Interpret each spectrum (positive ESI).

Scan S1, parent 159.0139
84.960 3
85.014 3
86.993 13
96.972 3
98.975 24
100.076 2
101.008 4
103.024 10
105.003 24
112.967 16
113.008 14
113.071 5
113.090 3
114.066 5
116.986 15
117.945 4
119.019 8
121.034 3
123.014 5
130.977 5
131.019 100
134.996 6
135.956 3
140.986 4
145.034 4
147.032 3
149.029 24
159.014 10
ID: Precursor loses CO to 131.019, CH2O2 to 113.008. Formula: undetermined. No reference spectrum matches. Eluted at 0.4 min.

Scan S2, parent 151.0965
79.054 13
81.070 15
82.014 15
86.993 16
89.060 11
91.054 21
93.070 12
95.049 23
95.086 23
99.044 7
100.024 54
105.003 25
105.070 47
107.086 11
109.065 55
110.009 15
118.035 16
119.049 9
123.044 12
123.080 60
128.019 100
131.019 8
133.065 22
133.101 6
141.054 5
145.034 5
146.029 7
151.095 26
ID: Best ion formula, uncertain: C6H15O4+. Some main peaks are unassigned, so the spectrum may be mixed. Eluted at 0.5 min.

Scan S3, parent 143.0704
77.009 2
79.054 11 C6H7+ (loss of CH2O2 + H2O)
81.070 5 C6H9+ (loss of CH2O3)
83.049 10 C5H7O+ (loss of C2H4O2)
85.065 3
97.028 3
97.065 100 C6H9O+ (loss of CH2O2)
97.101 2
99.044 3
101.008 23
102.022 2
107.086 3
115.024 5
115.075 3
119.019 68
120.020 3
125.023 3
125.060 32 C7H9O2+ (loss of H2O)
125.096 4
133.034 4
137.029 7
143.070 15 C7H11O3+ precursor
ID: Likely formula C7H10O3 ([M+H]+, ion C7H11O3+). Estimated probability 0.71. Eluted at 0.5 min.

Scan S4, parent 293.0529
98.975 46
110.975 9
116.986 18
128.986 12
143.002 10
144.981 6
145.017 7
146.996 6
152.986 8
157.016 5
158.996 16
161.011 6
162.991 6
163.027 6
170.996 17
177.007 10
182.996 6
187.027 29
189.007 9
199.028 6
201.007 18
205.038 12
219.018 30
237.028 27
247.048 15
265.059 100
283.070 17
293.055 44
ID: Likely calcium adduct ion: CaC9H17O8+. Estimated probability 0.96. Eluted at 0.4 min.

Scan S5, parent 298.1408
97.028 2
112.087 11 C5H10N3+ (loss of C8H10O5)
122.071 4 C6H8N3+ (loss of C7H12O5)
123.075 4
128.081 2
129.088 2
146.060 2 C9H8NO+ (loss of C4H12N2O4)
152.057 2
158.996 2
164.070 3 C9H10NO2+ (loss of C4H10N2O3)
166.072 10
167.070 2
169.048 3
177.054 3 C10H9O3+ (loss of C3H11N3O2)
178.085 6 C10H12NO2+ (loss of C3H8N2O3)
181.085 2
188.070 5 C11H10NO2+ (loss of C2H10N2O3)
192.065 4 C10H10NO3+ (loss of C3H10N2O2)
206.081 39 C11H12NO3+ (loss of C2H8N2O2)
209.080 3 C11H13O4+ (loss of C2H7N3O)
220.094 2
224.092 48 C11H14NO4+ (loss of C2H6N2O)
230.093 3 C12H12N3O2+ (loss of CH8O3)
248.102 8 C12H14N3O3+ (loss of CH6O2)
256.119 2 C12H18NO5+ (loss of CH2N2)
266.114 4 C12H16N3O4+ (loss of CH4O)
280.128 4 C13H18N3O4+ (loss of H2O)
298.139 100 C13H20N3O5+ precursor
ID: Best ion formula, uncertain: C13H20N3O5+. Estimated probability 0.53. Eluted at 0.4 min.

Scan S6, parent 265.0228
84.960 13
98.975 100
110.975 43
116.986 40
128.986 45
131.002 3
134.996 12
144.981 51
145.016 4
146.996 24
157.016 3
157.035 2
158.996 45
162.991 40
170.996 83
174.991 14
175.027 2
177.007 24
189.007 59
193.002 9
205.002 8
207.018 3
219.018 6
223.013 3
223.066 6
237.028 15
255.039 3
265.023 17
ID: Likely calcium adduct ion: CaC7H13O8+. Estimated probability 0.97. Eluted at 0.3 min.

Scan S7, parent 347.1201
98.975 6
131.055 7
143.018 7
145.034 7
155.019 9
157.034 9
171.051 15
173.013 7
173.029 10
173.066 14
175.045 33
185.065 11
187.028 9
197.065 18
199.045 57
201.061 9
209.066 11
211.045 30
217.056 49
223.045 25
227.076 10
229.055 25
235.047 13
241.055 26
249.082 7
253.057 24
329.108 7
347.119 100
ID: Candidate ion formulas, none certain: C12H19N4O8+ (score 0.19, explains 92%). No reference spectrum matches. Eluted at 0.4 min.

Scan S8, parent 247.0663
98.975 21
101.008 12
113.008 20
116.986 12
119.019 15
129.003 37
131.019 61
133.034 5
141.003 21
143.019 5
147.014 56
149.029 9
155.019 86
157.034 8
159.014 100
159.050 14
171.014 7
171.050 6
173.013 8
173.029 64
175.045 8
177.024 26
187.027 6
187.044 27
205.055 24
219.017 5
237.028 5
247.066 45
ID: Precursor loses C2H2O to 205.055, C2H4O2 to 187.044, C6H10O4 to 101.008. Formula: undetermined. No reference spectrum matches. Eluted at 0.4 min.

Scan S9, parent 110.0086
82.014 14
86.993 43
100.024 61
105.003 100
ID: Likely magnesium adduct ion: MgC3H4NO2+. Estimated probability 0.96. Eluted at 0.4 min.

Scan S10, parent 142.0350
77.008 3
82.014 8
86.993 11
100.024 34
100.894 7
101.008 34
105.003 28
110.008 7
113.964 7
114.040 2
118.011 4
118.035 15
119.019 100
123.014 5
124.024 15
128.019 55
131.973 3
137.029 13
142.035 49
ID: Precursor loses H2O to 124.024, C2H2O to 100.024. Formula: undetermined. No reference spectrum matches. Eluted at 0.4 min.

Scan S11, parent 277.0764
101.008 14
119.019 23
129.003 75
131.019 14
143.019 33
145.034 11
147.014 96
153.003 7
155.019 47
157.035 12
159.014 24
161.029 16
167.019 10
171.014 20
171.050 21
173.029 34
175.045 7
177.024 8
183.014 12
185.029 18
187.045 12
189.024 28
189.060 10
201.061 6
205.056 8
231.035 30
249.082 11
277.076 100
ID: Precursor loses CO to 249.082, C2H6O to 231.035, C5H8O4 to 145.034, C6H10O4 to 131.019. Formula: undetermined. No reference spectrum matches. Eluted at 0.3 min.

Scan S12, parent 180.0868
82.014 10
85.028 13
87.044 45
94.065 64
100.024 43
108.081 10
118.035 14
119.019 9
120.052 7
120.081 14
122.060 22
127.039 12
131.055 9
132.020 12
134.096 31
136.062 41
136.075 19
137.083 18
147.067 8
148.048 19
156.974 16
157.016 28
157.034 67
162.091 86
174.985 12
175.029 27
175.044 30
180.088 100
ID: Ion formula C6H14NO5+; adduct and structure open. A better scan would help confirm this. Eluted at 0.4 min.

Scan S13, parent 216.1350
95.060 2
100.051 3
152.082 34 C7H10N3O+ (loss of C2H8O2)
170.092 16 C7H12N3O2+ (loss of C2H6O)
198.123 100 C9H16N3O2+ (loss of H2O)
216.135 23 C9H18N3O3+ precursor
ID: Best ion formula, uncertain: C9H18N3O3+. A better scan would help confirm this. Estimated probability 0.73. Eluted at 0.5 min.

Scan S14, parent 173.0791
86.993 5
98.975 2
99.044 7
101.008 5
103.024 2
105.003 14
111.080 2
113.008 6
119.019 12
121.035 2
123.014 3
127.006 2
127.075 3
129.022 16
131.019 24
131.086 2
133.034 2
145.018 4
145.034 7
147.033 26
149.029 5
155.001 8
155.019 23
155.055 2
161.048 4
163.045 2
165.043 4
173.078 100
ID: Low-mass fragments fit 127.075 C7H11O2+, 111.080 C7H11O+, 99.044 C5H7O2+. Formula: undetermined. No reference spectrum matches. Eluted at 0.4 min.

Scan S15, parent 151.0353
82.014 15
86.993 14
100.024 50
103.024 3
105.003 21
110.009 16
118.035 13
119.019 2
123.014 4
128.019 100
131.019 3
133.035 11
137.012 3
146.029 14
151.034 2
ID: Likely magnesium adduct ion: MgC5H7N2O2+. Estimated probability 0.79. Eluted at 0.3 min.

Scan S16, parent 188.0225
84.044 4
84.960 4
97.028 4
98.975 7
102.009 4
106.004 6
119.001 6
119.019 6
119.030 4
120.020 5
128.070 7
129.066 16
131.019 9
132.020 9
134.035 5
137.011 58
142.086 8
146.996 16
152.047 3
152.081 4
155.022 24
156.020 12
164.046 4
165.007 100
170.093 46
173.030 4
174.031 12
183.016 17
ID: Likely calcium adduct ion: CaC5H10NO4+. Estimated probability 0.95. Eluted at 0.3 min.

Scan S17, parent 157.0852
83.049 9 C5H7O+ (loss of C3H6O2)
83.086 8 C6H11+ (loss of C2H2O3)
87.044 6 C4H7O2+ (loss of C4H6O)
93.070 13 C7H9+ (loss of CH2O2 + H2O)
97.028 15 C5H5O2+ (loss of C3H8O)
97.065 100 C6H9O+ (loss of C2H4O2)
101.008 8
103.006 8
110.975 12
111.044 11 C6H7O2+ (loss of C2H6O)
111.080 81 C7H11O+ (loss of CH2O2)
115.006 14
119.019 16
121.016 21
125.023 19
128.986 17
129.040 6
131.019 10
131.055 40
133.016 59
133.035 8
139.025 7
139.075 68 C8H11O2+ (loss of H2O)
145.034 6
146.996 18
147.050 7
149.066 27
157.085 40 C8H13O3+ precursor
ID: Likely formula C8H12O3 ([M+H]+, ion C8H13O3+). A better scan would help confirm this. Estimated probability 0.75. Eluted at 0.4 min.

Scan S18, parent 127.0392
79.054 17
81.034 38 C5H5O+ (loss of CH2O2)
81.070 62
83.013 5 C4H3O2+ (loss of C2H4O)
83.049 20 C5H7O+ (loss of CO2)
84.044 6
84.960 5
85.028 48 C4H5O2+ (loss of C2H2O)
85.065 35
85.963 1
95.049 2
97.028 11 C5H5O2+ (loss of CH2O)
97.065 5
98.984 4
99.044 17 C5H7O2+ (loss of CO)
99.081 4
99.091 1
102.970 2
109.028 49 C6H5O2+ (loss of H2O)
109.065 24
109.101 3
110.024 22
112.015 2
115.978 1
116.031 1
119.019 2
127.039 100 C6H7O3+ precursor
ID: Ion formula C6H7O3+; adduct and structure open. Estimated probability 1.00. Eluted at 0.5 min.

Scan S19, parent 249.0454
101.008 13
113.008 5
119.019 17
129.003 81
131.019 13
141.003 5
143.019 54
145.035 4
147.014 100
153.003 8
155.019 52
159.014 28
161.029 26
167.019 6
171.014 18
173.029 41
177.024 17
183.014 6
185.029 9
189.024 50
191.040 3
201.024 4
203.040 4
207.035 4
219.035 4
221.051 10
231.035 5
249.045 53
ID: Precursor loses CO to 221.051, C2H4O2 to 189.024. Formula: undetermined. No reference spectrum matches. Eluted at 0.3 min.

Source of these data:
Source given for the study: Homo sapiens
Instrument: Q Exactive
Preparation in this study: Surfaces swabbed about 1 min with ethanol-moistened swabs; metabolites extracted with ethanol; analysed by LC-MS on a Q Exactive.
Setting: house
Material: surface swab
Extract: ethanol
Dataset: Homechem LCMS data
Keywords: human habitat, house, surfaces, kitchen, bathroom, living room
